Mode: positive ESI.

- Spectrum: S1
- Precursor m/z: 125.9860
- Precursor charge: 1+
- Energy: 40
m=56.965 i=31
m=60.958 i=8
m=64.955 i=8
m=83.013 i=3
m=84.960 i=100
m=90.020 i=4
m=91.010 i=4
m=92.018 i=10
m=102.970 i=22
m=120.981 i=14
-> Likely inorganic or metal-containing ion. Confidence 0.80. Retention 590 s.

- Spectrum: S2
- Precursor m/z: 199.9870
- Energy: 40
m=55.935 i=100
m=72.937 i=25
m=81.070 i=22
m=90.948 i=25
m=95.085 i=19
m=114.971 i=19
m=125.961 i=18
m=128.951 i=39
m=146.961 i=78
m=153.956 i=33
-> Likely inorganic or metal-containing ion. Confidence 0.80. Retention 591 s.

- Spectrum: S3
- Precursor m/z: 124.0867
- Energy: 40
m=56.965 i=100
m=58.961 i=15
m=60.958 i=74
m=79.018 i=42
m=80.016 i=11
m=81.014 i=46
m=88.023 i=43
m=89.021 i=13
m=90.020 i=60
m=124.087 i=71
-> Ion formula probably C6H10N3+. May be an in-source fragment. Some main peaks are unassigned, so the spectrum may be mixed. Retention 591 s.

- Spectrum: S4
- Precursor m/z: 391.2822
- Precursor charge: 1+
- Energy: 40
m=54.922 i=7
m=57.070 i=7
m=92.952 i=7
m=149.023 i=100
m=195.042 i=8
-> Ion formula probably C24H39O4+. Confidence 0.52. Retention 592 s.
Annotated peaks: m/z 149.023 C8H5O3+ | m/z 57.070 C4H9+

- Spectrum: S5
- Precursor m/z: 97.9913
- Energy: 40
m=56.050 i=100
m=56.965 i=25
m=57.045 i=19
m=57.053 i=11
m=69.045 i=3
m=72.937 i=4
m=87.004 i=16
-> No confident formula. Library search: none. The spectrum may be mixed. Retention 592 s.

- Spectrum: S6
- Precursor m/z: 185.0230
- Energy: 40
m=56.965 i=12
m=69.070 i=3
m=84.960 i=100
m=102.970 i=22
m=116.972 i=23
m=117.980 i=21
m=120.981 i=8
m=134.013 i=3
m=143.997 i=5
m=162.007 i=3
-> Likely inorganic or metal-containing ion. Confidence 0.80. The spectrum may be mixed. Retention 593 s.

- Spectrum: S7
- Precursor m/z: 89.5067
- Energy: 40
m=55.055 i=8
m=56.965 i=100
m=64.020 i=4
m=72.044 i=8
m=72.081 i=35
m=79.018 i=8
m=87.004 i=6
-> No confident formula. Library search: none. Retention 594 s.

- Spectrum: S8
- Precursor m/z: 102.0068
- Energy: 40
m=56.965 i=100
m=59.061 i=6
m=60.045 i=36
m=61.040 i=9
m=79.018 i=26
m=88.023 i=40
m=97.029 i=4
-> No confident formula. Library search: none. The spectrum may be mixed. Retention 594 s.

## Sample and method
Organism or sample type: Canis lupus familiaris
Mass spectrometer: Thermo Q Exactive Orbitrap
Material: serum
Run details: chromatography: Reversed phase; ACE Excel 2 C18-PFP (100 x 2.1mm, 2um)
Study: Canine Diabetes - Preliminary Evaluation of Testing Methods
